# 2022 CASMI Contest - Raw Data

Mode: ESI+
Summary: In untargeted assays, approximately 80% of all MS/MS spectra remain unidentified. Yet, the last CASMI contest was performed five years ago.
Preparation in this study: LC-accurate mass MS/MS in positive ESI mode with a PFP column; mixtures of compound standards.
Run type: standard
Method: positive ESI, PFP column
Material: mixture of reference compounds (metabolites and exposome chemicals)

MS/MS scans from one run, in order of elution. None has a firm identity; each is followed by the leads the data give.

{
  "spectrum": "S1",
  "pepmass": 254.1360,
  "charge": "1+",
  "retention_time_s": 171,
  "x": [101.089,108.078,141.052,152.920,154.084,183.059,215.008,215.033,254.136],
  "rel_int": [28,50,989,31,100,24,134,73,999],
  "ion": ["","C5H11NNa+ (loss of C6H10O4)","C5H10NaO3+ (loss of C6H11NO)","","C6H13NNaO2+ (loss of C5H8O2)","","","","C11H21NNaO4+ precursor"]
}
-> Ion C11H21NNaO4+, likely [M+Na]+ of C11H21NO4; structure open. Confidence 0.75.
Ranked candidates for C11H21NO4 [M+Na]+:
17% CC(C)CC(NC(=O)OC(C)(C)C)C(=O)O
17% Boc-isoleucine, CCC(C)C(NC(=O)OC(C)(C)C)C(=O)O
4% Boc-Nle-OH, CCCCC(NC(=O)OC(C)(C)C)C(=O)O
62% none of these

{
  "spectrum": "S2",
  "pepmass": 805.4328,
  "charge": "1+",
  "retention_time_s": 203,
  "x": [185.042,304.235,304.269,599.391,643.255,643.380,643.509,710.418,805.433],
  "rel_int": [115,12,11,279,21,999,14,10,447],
  "ion": ["C6H10NaO5+","","","C34H56NaO7+","","C35H56NaO9+ (loss of C6H10O5)","","","C41H66NaO14+ precursor"]
}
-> Ion C41H66NaO14+, likely [M+Na]+ of C41H66O14; structure open. Likely class: Prenol lipids. Confidence 0.96.
Ranked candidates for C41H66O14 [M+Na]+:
9% Ilekudinoside D, CC1CCC2(C(=O)OC3OC(CO)C(O)C(O)C3O)CCC3(C)C(=CCC4C5(C)CCC(OC6OCC(O)C(O)C6O)C(C)(CO)C5CCC43C)C2C1(C)O
3% CC1(C)CCC2(C(=O)OC3OC(CO)C(O)C(O)C3O)C(O)CC3(C)C(=CCC4C5(C)CCC(OC6OCC(O)C(O)C6O)C(C)(CO)C5CCC43C)C2C1
88% none of these

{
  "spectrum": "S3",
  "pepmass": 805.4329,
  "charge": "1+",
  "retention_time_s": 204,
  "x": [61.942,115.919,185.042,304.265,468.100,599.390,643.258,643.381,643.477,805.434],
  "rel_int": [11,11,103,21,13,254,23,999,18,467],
  "ion": ["","","C6H10NaO5+","","","C34H56NaO7+","","C35H56NaO9+ (loss of C6H10O5)","","C41H66NaO14+ precursor"]
}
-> Ion C41H66NaO14+, likely [M+Na]+ of C41H66O14; structure open. Likely class: Prenol lipids. Confidence 0.96.
Ranked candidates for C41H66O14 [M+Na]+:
9% Ilekudinoside D, CC1CCC2(C(=O)OC3OC(CO)C(O)C(O)C3O)CCC3(C)C(=CCC4C5(C)CCC(OC6OCC(O)C(O)C6O)C(C)(CO)C5CCC43C)C2C1(C)O
3% CC1(C)CCC2(C(=O)OC3OC(CO)C(O)C(O)C3O)C(O)CC3(C)C(=CCC4C5(C)CCC(OC6OCC(O)C(O)C6O)C(C)(CO)C5CCC43C)C2C1
88% none of these

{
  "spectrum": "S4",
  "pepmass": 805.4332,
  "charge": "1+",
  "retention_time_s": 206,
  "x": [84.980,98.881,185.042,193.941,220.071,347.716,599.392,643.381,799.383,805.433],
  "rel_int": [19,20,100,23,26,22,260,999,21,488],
  "ion": ["","","C6H10NaO5+","","","","C34H56NaO7+","C35H56NaO9+ (loss of C6H10O5)","","C41H66NaO14+ precursor"]
}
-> Ion C41H66NaO14+, likely [M+Na]+ of C41H66O14; structure open. Likely class: Prenol lipids. Confidence 0.96.
Ranked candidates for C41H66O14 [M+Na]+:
9% Ilekudinoside D, CC1CCC2(C(=O)OC3OC(CO)C(O)C(O)C3O)CCC3(C)C(=CCC4C5(C)CCC(OC6OCC(O)C(O)C6O)C(C)(CO)C5CCC43C)C2C1(C)O
3% CC1(C)CCC2(C(=O)OC3OC(CO)C(O)C(O)C3O)C(O)CC3(C)C(=CCC4C5(C)CCC(OC6OCC(O)C(O)C6O)C(C)(CO)C5CCC43C)C2C1
88% none of these

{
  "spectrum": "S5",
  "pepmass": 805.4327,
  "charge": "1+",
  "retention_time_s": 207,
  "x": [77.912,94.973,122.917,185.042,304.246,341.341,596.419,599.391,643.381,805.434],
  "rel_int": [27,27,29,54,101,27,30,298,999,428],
  "ion": ["","","","C6H10NaO5+","","","","C34H56NaO7+","C35H56NaO9+ (loss of C6H10O5)","C41H66NaO14+ precursor"]
}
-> Ion C41H66NaO14+, likely [M+Na]+ of C41H66O14; structure open. Confidence 0.94.
Ranked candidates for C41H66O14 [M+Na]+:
9% Ilekudinoside D, CC1CCC2(C(=O)OC3OC(CO)C(O)C(O)C3O)CCC3(C)C(=CCC4C5(C)CCC(OC6OCC(O)C(O)C6O)C(C)(CO)C5CCC43C)C2C1(C)O
3% CC1(C)CCC2(C(=O)OC3OC(CO)C(O)C(O)C3O)C(O)CC3(C)C(=CCC4C5(C)CCC(OC6OCC(O)C(O)C6O)C(C)(CO)C5CCC43C)C2C1
88% none of these

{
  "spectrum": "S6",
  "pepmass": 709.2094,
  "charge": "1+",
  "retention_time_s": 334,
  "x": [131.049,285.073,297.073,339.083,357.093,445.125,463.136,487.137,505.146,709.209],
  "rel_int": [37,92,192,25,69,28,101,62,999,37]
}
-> Ranked ion formulas (unconfirmed): C34H38NaO15+, score 0.71; C31H42KO16+, score 0.13; C30H42ClO17+, score 0.08. Top candidate: [M+Na]+ of C34H38O15. Under C34H38NaO15+: assigned ions: 505.146 C26H26NaO9+, 463.136 C24H24NaO8+, 357.093 C17H18NaO7+, 297.073 C15H14NaO5+, 285.073 C14H14NaO5+.

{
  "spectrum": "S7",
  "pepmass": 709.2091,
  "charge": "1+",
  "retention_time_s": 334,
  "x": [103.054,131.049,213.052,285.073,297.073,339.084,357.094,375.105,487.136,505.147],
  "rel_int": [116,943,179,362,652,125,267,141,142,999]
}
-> Small ions: 103.054 C8H7+.

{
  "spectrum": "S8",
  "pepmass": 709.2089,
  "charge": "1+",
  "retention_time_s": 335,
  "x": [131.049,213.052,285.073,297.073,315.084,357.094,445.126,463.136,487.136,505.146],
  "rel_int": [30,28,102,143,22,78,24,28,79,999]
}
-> Ranked ion formulas (unconfirmed): C34H38NaO15+, score 0.55. Top candidate: [M+Na]+ of C34H38O15. Under C34H38NaO15+: assigned ions: 505.146 C26H26NaO9+, 487.136 C26H24NaO8+, 357.094 C17H18NaO7+, 297.073 C15H14NaO5+, 285.073 C14H14NaO5+.

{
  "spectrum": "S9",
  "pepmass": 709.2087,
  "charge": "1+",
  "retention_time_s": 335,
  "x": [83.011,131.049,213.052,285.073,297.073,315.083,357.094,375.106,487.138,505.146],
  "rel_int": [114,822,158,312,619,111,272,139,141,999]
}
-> Ranked ion formulas (unconfirmed): C34H38NaO15+, score 0.30.

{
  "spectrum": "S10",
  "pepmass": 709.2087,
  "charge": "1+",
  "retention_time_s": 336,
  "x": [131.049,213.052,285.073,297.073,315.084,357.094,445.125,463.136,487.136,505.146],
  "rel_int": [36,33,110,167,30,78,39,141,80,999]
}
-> Ranked ion formulas (unconfirmed): C34H38NaO15+, score 0.55. Top candidate: [M+Na]+ of C34H38O15. Under C34H38NaO15+: fragment formulas: 505.146 C26H26NaO9+, 487.136 C26H24NaO8+, 463.136 C24H24NaO8+, 357.094 C17H18NaO7+, 297.073 C15H14NaO5+, 285.073 C14H14NaO5+.

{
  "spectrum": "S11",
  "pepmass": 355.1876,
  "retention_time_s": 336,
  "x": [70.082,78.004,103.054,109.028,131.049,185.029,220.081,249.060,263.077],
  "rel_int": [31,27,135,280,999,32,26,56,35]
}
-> Small ions: 109.028 C6H5O2+, 103.054 C8H7+. Ranked ion formulas (unconfirmed): C15H32O7P+, score 0.46; C20H28NaO4+, score 0.10.

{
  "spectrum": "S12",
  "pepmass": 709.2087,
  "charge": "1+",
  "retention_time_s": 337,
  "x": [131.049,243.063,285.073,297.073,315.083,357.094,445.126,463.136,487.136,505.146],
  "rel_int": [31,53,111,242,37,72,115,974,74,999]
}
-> Ranked ion formulas (unconfirmed): C34H38NaO15+, score 0.60. Top candidate: [M+Na]+ of C34H38O15. Under C34H38NaO15+: peaks explained: 505.146 C26H26NaO9+, 487.136 C26H24NaO8+, 463.136 C24H24NaO8+, 445.126 C24H22NaO7+, 357.094 C17H18NaO7+, 297.073 C15H14NaO5+, 285.073 C14H14NaO5+, 243.063 C12H12NaO4+.

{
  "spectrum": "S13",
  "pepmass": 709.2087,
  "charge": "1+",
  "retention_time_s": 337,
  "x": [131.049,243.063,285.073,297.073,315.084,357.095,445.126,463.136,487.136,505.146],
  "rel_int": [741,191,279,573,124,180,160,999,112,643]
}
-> Ranked ion formulas (unconfirmed): C34H38NaO15+, score 0.33.

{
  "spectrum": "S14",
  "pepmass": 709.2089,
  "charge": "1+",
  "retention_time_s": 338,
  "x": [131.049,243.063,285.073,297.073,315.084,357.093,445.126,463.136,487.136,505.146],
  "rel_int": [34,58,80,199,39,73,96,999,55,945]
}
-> Ranked ion formulas (unconfirmed): C34H38NaO15+, score 0.66. Top candidate: [M+Na]+ of C34H38O15. Under C34H38NaO15+: assigned ions: 505.146 C26H26NaO9+, 487.136 C26H24NaO8+, 463.136 C24H24NaO8+, 445.126 C24H22NaO7+, 357.093 C17H18NaO7+, 297.073 C15H14NaO5+, 285.073 C14H14NaO5+, 243.063 C12H12NaO4+.

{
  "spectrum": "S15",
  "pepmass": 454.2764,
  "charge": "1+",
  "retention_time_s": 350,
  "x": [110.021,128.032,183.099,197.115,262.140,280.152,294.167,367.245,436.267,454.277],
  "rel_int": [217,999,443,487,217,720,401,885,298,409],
  "ion": ["C3H5NNaO2+","C3H7NNaO3+","C8H16NaO3+","C9H18NaO3+","","C13H23NNaO4+ (loss of C9H18O3)","C14H25NNaO4+ (loss of C8H16O3)","C19H36NaO5+ (loss of C3H5NO2)","C22H39NNaO6+ (loss of H2O)","C22H41NNaO7+ precursor"]
}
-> Tentatively CCC(C)CCC(O)CC(=O)OC(CCCCC(C)C)CC(=O)NC(CO)C(=O)O or a related isomer (C22H41NO7, [M+Na]+). Likely class: Carboxylic acids and derivatives. Confidence 0.69.
Ranked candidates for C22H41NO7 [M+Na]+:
29% CCC(C)CCC(O)CC(=O)OC(CCCCC(C)C)CC(=O)NC(CO)C(=O)O
71% none of these

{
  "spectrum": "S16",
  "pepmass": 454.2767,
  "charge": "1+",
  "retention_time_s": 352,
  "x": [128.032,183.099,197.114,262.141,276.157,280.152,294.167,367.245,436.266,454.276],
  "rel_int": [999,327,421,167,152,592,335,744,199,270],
  "ion": ["C3H7NNaO3+","C8H16NaO3+","C9H18NaO3+","C13H21NNaO3+ (loss of C9H20O4)","C14H23NNaO3+ (loss of C8H18O4)","C13H23NNaO4+ (loss of C9H18O3)","C14H25NNaO4+ (loss of C8H16O3)","C19H36NaO5+ (loss of C3H5NO2)","C22H39NNaO6+ (loss of H2O)","C22H41NNaO7+ precursor"]
}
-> Tentatively CCC(C)CCC(O)CC(=O)OC(CCCCC(C)C)CC(=O)NC(CO)C(=O)O or a related isomer (C22H41NO7, [M+Na]+). Likely class: Carboxylic acids and derivatives. Confidence 0.68.
Ranked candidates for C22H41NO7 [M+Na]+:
29% CCC(C)CCC(O)CC(=O)OC(CCCCC(C)C)CC(=O)NC(CO)C(=O)O
71% none of these

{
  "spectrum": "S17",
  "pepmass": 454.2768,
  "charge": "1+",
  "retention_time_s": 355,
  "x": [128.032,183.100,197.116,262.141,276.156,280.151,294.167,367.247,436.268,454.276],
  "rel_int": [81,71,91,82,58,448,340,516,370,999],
  "ion": ["C3H7NNaO3+","C8H16NaO3+","C9H18NaO3+","C13H21NNaO3+ (loss of C9H20O4)","C14H23NNaO3+ (loss of C8H18O4)","","C14H25NNaO4+ (loss of C8H16O3)","C21H35O5+ (loss of CH6NNaO2)","","C22H41NNaO7+ precursor"]
}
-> Tentatively CCC(C)CCC(O)CC(=O)OC(CCCCC(C)C)CC(=O)NC(CO)C(=O)O or a related isomer (C22H41NO7, [M+Na]+). Likely class: Carboxylic acids and derivatives. Confidence 0.69.
Ranked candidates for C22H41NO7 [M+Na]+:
29% CCC(C)CCC(O)CC(=O)OC(CCCCC(C)C)CC(=O)NC(CO)C(=O)O
71% none of these

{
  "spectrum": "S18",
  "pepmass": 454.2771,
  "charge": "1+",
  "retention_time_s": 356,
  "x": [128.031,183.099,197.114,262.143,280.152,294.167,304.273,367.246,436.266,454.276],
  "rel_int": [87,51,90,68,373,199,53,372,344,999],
  "ion": ["C3H7NNaO3+","C8H16NaO3+","C9H18NaO3+","","C13H23NNaO4+ (loss of C9H18O3)","C14H25NNaO4+ (loss of C8H16O3)","","","C22H39NNaO6+ (loss of H2O)","C22H41NNaO7+ precursor"]
}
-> Tentatively CCC(C)CCC(O)CC(=O)OC(CCCCC(C)C)CC(=O)NC(CO)C(=O)O or a related isomer (C22H41NO7, [M+Na]+). Confidence 0.69.
Ranked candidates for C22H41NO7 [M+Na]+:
29% CCC(C)CCC(O)CC(=O)OC(CCCCC(C)C)CC(=O)NC(CO)C(=O)O
71% none of these
